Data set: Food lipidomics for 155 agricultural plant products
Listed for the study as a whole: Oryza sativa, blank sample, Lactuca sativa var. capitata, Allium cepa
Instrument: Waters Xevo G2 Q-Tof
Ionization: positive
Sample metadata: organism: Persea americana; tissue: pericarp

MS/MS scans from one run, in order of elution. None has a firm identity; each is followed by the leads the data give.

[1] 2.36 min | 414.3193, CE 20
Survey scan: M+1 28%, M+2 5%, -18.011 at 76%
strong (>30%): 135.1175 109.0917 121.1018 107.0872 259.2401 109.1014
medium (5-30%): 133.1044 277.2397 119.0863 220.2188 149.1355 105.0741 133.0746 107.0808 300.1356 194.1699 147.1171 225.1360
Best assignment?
Ion formula probably C23H44NO5+. Estimated probability 0.55.

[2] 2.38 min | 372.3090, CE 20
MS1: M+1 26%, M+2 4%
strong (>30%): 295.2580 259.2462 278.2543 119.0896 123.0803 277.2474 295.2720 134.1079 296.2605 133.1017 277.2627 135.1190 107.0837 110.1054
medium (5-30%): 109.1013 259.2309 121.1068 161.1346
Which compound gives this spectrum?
Ion formula probably C21H42NO4+. Some main peaks are unassigned, so the spectrum may be mixed.

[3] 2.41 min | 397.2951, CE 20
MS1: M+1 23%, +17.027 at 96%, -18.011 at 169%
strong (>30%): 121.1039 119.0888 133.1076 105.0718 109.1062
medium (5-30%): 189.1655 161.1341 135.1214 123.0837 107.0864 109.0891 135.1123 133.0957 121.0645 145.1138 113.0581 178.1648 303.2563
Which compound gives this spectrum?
Ion formula probably C23H41O5+. The call may need more than this one scan. Some main peaks are unassigned, so the spectrum may be mixed.

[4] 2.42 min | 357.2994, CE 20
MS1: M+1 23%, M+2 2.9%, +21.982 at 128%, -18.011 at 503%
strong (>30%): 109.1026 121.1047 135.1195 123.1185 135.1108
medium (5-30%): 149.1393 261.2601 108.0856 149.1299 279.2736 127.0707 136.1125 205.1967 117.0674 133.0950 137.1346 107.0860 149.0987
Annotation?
Ion formula probably C21H41O4+. Another ion of the same compound would help confirm this. Some main peaks are unassigned, so the spectrum may be mixed.

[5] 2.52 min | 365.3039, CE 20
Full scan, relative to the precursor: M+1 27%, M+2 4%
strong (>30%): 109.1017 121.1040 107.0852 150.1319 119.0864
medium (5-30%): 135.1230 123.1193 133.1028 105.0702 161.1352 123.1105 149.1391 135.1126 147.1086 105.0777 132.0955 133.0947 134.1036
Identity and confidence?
Composition C23H41O3+; not identified further. Some main peaks are unassigned, so the spectrum may be mixed.

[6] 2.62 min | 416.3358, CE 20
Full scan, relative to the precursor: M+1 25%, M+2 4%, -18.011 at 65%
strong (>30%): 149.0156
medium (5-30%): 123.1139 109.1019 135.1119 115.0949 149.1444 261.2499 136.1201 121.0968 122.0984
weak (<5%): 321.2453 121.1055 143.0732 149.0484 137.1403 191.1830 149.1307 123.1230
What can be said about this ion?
Ion formula probably C23H46NO5+. Some main peaks are unassigned, so the spectrum may be mixed.

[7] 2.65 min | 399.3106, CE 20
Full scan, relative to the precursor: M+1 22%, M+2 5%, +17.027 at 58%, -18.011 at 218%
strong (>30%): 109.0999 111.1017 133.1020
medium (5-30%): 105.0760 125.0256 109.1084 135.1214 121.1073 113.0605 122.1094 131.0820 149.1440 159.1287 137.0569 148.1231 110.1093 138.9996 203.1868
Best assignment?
Ion formula probably C23H43O5+. Another ion of the same compound would help confirm this. Some main peaks are unassigned, so the spectrum may be mixed.

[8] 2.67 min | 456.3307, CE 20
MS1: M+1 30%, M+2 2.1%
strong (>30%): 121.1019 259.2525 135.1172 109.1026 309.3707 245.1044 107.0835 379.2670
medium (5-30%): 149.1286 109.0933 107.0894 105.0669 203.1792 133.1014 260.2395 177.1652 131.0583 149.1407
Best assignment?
Low-mass fragments fit 149.1407 C5H17N4O+, 135.1172 C10H15+, 133.1014 C10H13+, 121.1019 C9H13+.

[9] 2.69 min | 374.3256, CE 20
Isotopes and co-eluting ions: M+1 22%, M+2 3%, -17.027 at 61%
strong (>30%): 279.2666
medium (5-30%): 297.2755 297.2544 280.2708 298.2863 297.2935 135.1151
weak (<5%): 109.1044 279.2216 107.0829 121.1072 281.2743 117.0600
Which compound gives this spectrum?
Ion formula probably C21H44NO4+. Another ion of the same compound would help confirm this. Estimated probability 0.86.

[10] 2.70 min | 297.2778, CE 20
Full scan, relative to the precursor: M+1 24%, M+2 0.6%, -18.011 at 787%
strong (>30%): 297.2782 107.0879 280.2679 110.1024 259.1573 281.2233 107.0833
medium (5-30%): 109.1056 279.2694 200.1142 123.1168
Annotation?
Mass differences fit H2O to 279.2694. Ion formula probably C19H37O2+. Some main peaks are unassigned, so the spectrum may be mixed.

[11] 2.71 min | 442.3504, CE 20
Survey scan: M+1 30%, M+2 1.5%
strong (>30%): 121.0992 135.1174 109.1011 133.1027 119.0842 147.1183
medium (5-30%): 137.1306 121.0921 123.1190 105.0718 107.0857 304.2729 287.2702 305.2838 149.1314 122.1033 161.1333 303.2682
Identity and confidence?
Composition C25H48NO5+; not identified further. A better scan would help confirm this. Some main peaks are unassigned, so the spectrum may be mixed.

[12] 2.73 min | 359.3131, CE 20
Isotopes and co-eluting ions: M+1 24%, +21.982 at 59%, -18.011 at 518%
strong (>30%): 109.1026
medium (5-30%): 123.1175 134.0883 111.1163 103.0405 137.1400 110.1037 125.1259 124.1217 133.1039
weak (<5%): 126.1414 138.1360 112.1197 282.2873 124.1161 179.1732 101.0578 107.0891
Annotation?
Composition C21H43O4+; not identified further. A better scan would help confirm this.

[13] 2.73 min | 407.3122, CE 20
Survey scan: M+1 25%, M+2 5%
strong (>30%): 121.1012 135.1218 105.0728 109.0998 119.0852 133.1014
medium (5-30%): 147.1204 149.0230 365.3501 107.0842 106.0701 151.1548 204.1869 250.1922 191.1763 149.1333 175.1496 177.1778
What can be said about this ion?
Composition C25H43O4+; not identified further. A better scan would help confirm this.

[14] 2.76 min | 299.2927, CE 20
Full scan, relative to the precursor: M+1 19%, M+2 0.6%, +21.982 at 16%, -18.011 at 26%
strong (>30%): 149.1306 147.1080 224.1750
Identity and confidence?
Ion formula probably C19H39O2+. Some main peaks are unassigned, so the spectrum may be mixed.

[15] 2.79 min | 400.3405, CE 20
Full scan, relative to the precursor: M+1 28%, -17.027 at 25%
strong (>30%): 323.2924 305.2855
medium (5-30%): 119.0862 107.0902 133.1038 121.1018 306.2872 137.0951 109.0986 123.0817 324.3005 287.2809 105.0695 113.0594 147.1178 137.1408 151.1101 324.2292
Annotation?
Ion C23H46NO4+, likely [M+NH4]+ of C23H42O4; structure open. Another ion of the same compound would help confirm this. Estimated probability 0.74.

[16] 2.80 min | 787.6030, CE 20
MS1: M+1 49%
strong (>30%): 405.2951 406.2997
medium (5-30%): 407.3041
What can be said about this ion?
Ion formula probably C46H84NaO8+. Another ion of the same compound would help confirm this. Estimated probability 0.52.

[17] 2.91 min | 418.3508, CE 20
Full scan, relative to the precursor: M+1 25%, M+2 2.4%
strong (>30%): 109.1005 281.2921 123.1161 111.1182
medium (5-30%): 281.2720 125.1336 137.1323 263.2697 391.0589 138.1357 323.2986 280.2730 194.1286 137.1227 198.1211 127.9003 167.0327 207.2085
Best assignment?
Low-mass fragments fit 137.1323 C10H17+, 123.1161 C9H15+, 109.1005 C8H13+.

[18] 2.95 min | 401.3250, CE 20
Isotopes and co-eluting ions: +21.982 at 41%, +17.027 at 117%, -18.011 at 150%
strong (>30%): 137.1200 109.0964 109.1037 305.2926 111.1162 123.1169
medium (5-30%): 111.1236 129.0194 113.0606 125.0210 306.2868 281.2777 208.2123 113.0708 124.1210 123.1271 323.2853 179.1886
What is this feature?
Ion formula probably C23H45O5+. Another ion of the same compound would help confirm this. Some main peaks are unassigned, so the spectrum may be mixed.

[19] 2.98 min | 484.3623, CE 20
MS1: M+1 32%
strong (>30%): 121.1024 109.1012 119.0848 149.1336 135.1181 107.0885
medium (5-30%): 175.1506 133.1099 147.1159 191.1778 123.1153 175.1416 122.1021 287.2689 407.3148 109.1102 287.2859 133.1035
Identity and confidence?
Ion formula probably C27H50NO6+. A better scan would help confirm this.

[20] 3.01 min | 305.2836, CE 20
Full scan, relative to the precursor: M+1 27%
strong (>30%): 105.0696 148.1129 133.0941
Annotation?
Ion formula probably C21H37O+. May be an in-source fragment. Estimated probability 0.77.

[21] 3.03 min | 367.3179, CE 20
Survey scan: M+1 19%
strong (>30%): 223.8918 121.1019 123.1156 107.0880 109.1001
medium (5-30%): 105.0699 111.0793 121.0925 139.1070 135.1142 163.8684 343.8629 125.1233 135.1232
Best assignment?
Ion formula probably C23H43O3+. Another ion of the same compound would help confirm this. Some main peaks are unassigned, so the spectrum may be mixed.

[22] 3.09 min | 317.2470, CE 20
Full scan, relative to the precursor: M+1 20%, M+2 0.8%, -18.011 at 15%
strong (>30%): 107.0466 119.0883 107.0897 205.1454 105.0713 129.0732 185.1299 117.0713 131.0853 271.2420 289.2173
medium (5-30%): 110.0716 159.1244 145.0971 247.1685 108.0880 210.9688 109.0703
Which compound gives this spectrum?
Mass differences fit C2H4 to 289.2173, CH2O2 to 271.2420. Composition C21H33O2+; not identified further. Some main peaks are unassigned, so the spectrum may be mixed.

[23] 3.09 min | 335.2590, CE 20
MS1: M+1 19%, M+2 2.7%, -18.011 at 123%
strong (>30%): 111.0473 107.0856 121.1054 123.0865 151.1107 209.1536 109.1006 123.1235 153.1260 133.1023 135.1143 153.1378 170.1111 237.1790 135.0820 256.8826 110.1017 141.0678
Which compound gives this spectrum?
Ion formula probably C21H35O3+. Another ion of the same compound would help confirm this. Some main peaks are unassigned, so the spectrum may be mixed.

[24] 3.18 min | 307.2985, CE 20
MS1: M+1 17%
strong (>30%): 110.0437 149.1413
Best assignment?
Ion formula probably C21H39O+. May be an in-source fragment. Some main peaks are unassigned, so the spectrum may be mixed.

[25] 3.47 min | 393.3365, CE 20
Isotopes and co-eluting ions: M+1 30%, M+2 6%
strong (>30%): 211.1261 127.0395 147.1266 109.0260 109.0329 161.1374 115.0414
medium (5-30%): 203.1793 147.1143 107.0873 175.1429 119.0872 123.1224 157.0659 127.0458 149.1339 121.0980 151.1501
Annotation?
Low-mass fragments fit 127.0395 C6H7O3+.
